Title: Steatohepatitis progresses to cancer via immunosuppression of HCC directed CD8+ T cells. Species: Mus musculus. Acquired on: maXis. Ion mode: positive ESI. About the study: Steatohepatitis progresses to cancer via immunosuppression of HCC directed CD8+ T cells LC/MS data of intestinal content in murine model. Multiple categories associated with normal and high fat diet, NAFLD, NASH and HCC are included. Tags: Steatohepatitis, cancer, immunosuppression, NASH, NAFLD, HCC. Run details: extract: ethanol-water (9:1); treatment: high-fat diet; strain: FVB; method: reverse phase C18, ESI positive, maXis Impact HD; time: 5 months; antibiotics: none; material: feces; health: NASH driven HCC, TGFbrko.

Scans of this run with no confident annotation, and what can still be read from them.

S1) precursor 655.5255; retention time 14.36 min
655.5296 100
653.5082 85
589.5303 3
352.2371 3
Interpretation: Ion formula probably C40H72NaO5+. This scan alone may not settle the call.

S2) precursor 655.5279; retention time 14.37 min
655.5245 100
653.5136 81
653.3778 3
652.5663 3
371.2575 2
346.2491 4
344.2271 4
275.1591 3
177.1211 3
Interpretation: Ion formula probably C40H72NaO5+. This scan alone may not settle the call.

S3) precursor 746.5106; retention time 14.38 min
746.5103 100 C41H74NNaO7P+ (precursor)
744.5853 7
744.1059 6
726.4854 5
704.4607 17 C38H68NNaO7P+
703.4689 32 C39H69NaO7P+
610.5173 6
609.5001 7
608.4785 7
606.4987 11 C35H70NNaO3P+
605.4871 10
602.5404 8
601.5052 6
551.3364 6
463.2239 10 C23H37NaO6P+
390.2734 7 C18H42NNaO4P+
387.2945 13 C28H37N+•
386.2914 6
361.2743 18 C23H37O3+
279.2678 6
269.2259 6
172.1341 5 C9H18NO2+
164.0079 35 C2H8NNaO4P+
120.9656 9
119.0857 15 C9H11+
106.0661 5 C7H8N+
87.0554 6
83.0661 6
Interpretation: Ion formula probably C41H74NNaO7P+. Class: Glycerophospholipids. This scan alone may not settle the call.

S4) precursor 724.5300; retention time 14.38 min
724.5283 87 C41H75NO7P+ (precursor)
679.4688 8 C39H68O7P+
667.4675 12 C38H68O7P+
666.4915 24
585.5079 14
584.4995 20
583.5163 31
567.7052 7
543.4984 9
542.4919 20
485.3139 7
484.2853 20 C25H43NO6P+
364.2695 20
362.2767 46
361.2727 100 C23H37O3+
330.2833 9
279.2680 8 C19H35O+
273.2302 8
269.2255 9 C20H29+
266.2813 21
146.9840 13 C4H4O4P+
146.1041 8
141.0697 13 C11H9+
129.0567 11 C9H7N+•
123.1174 8 C9H15+
119.0848 12 C9H11+
97.0650 10 C6H9O+
86.0979 8
Interpretation: A weak lead: PE O-36:5, C41H74NO7P, [M+H]+. This scan alone may not settle the call.

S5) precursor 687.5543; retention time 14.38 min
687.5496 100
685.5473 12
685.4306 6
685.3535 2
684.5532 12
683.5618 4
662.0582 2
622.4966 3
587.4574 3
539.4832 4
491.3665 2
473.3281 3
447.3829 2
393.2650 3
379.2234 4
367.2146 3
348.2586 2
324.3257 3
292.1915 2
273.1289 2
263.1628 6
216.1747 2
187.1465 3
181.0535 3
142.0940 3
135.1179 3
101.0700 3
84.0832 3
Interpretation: Fragments with one fitting formula: 135.1179 C10H15+.

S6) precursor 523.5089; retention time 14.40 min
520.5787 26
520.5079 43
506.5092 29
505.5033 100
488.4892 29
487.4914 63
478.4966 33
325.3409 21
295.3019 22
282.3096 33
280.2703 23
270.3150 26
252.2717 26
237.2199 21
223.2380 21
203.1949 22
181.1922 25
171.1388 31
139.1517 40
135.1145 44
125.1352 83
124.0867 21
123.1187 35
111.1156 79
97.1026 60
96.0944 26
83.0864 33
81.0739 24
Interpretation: Ion formula probably C34H67O3+. This scan alone may not settle the call.

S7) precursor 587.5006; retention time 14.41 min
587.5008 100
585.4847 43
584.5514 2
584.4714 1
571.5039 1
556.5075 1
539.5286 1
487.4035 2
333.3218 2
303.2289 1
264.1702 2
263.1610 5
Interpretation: Ion formula probably C38H67O4+. This scan alone may not settle the call.

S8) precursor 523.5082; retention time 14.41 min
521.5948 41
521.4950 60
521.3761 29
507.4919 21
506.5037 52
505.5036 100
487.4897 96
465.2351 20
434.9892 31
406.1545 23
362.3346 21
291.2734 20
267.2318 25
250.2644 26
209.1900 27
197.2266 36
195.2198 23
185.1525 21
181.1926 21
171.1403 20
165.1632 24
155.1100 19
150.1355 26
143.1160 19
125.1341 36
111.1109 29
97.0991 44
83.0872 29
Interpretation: Ion formula probably C34H67O3+.

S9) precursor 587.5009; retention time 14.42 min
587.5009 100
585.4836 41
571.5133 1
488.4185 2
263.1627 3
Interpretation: Ion formula probably C38H67O4+. This scan alone may not settle the call.

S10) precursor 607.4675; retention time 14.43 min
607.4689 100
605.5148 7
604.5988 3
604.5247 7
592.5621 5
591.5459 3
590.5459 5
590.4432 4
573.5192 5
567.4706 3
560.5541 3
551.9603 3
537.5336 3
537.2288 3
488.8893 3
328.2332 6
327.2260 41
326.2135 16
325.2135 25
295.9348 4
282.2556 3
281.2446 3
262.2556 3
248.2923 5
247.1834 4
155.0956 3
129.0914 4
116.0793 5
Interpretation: Ion formula probably C38H64NaO4+.

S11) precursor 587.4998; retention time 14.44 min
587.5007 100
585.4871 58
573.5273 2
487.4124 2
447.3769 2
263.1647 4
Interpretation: Ranked ion formulas (unconfirmed): C33H67N2O6+ 0.10.

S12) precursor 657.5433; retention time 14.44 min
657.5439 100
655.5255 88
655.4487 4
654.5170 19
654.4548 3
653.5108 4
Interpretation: Ion formula probably C40H74NaO5+. This scan alone may not settle the call.

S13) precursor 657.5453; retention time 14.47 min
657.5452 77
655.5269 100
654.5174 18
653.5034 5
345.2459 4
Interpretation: Ion formula probably C40H74NaO5+. This scan alone may not settle the call.

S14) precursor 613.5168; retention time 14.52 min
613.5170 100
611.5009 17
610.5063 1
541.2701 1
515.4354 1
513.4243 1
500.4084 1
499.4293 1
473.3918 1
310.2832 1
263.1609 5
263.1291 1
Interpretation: Ion formula probably C40H69O4+. This scan alone may not settle the call.

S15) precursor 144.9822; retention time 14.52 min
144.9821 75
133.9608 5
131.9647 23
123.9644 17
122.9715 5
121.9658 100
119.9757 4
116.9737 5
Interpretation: Reads as inorganic or metal-containing ion.

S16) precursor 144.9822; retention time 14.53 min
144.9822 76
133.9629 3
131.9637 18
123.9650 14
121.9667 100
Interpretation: Reads as inorganic or metal-containing ion.

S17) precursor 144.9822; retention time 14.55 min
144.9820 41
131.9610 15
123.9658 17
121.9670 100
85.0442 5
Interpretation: Reads as inorganic or metal-containing ion.

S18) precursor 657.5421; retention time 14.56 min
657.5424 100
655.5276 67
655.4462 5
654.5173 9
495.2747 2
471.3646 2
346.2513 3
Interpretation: Ion formula probably C40H74NaO5+. This scan alone may not settle the call.

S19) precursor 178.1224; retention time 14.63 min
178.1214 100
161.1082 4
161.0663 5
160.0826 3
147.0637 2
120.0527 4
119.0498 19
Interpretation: Neutral losses: C3H9N to 119.0498. Ranked ion formulas (unconfirmed): C11H16NO+ 0.13.
